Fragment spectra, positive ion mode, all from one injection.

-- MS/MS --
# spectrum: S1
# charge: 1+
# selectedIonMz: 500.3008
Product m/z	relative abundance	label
69.0696	135	C5H9+
91.0540	999	C7H7+
111.1168	405	C8H15+
117.0545	215	C5H9O3+
149.0235	199	C8H5O3+
185.1148	566
215.1249	68
294.2404	152
301.1624	206
411.2701	76
Result: Tentative composition C29H42NO6+. Estimated probability 0.57. RT = 20.6 min

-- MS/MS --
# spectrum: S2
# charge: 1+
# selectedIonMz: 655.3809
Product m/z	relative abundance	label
461.2507	115	C24H38NaO7+
499.3030	124	C28H44NaO6+
593.3823	63	C35H54NaO6+ loss of CH2O3
611.3918	999	C35H56NaO7+ loss of CO2
655.3785	77	C36H56NaO9+ precursor
Result: Tentative composition C36H56NaO9+. Estimated probability 0.79. RT = 21.0 min

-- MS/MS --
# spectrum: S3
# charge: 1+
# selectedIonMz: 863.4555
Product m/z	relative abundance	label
395.2207	124	C25H31O4+
521.2842	66
522.2857	54
691.4233	59
693.3998	181	C41H57O9+
694.3951	86
735.4041	91
737.3873	456
738.3950	125
863.4537	999	C47H68NaO13+ precursor
Result: Likely formula C47H68O13 ([M+Na]+, ion C47H68NaO13+). Another ion of the same compound would help confirm this. Estimated probability 0.87. RT = 21.0 min

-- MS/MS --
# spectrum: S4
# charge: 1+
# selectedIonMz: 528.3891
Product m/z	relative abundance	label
71.0853	443	C5H11+
87.0438	709	C4H7O2+
89.0595	427
103.0388	374	C4H7O3+
121.0647	999	C8H9O+
135.0803	377	C9H11O+
149.0961	565	C10H13O+
203.1277	425	C10H19O4+
247.2055	702	C17H27O+
528.3889	583	C29H54NO7+ precursor
Result: [M+NH4]+ of C29H50O7; a weak lead is CCCCCCCCCc1ccc(OCCOCCOCCOCCOCC(=O)OC(C)(C)C)cc1 or something close to it. Estimated probability 0.50. RT = 21.3 min

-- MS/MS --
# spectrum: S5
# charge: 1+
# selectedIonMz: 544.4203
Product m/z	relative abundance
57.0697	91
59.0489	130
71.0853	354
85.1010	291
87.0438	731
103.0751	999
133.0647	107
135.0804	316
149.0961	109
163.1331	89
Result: Ranked ion formulas (unconfirmed): C30H58NO7+ (100% of fragment height). If C30H58NO7+: fragment formulas: 163.1331 C8H19O3+, 149.0961 C10H13O+, 135.0804 C9H11O+, 133.0647 C9H9O+, 103.0751 C5H11O2+, 87.0438 C4H7O2+, 85.1010 C6H13+, 71.0853 C5H11+, 59.0489 C3H7O+, 57.0697 C4H9+. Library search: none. RT = 21.4 min

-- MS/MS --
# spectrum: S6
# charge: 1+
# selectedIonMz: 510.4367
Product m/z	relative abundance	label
59.0490	205	C3H7O+
71.0853	72	C5H11+
77.0595	66	C3H9O2+
85.1011	60	C6H13+
87.0439	661	C4H7O2+
89.0595	146
103.0752	999	C5H11O2+
133.0859	67
163.0966	297	C7H15O4+
163.1324	52	C8H19O3+
Result: Likely formula C27H56O7 ([M+NH4]+, ion C27H60NO7+). Likely class: Organooxygen compounds. Estimated probability 0.84. RT = 21.5 min

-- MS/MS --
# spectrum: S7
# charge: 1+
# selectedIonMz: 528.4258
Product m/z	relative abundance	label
71.0851	156	C5H11+
85.1007	186	C6H13+
87.0437	190	C4H7O2+
103.0754	999	C5H11O2+
121.1006	120	C9H13+
133.0645	189	C9H9O+
149.0233	713	C8H5O3+
149.0961	405	C10H13O+
177.0913	235	C11H13O2+
189.0538	162	C11H9O3+
Result: Tentative composition C30H58NO6+. Estimated probability 0.58. RT = 21.5 min

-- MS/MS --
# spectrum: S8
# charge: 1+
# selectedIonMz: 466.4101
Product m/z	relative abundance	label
59.0490	148	C3H7O+
71.0854	81	C5H11+
85.1009	72	C6H13+
87.0439	373	C4H7O2+
89.0596	233
103.0753	999	C5H11O2+
107.0701	193	C4H11O3+
111.1167	97	C8H15+
119.0704	86	C5H11O3+
163.1329	78	C8H19O3+
Result: Tentative composition C25H56NO6+. This spectrum alone may not be enough to confirm it. Estimated probability 0.61. RT = 21.6 min

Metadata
Source given for the study: environmental samples
Acquired on: Q Exactive
Preparation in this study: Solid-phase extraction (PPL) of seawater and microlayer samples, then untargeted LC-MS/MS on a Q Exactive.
Material: filter
Setting: seaspray mesocosm
Extract: solid-phase extraction (PPL)
Data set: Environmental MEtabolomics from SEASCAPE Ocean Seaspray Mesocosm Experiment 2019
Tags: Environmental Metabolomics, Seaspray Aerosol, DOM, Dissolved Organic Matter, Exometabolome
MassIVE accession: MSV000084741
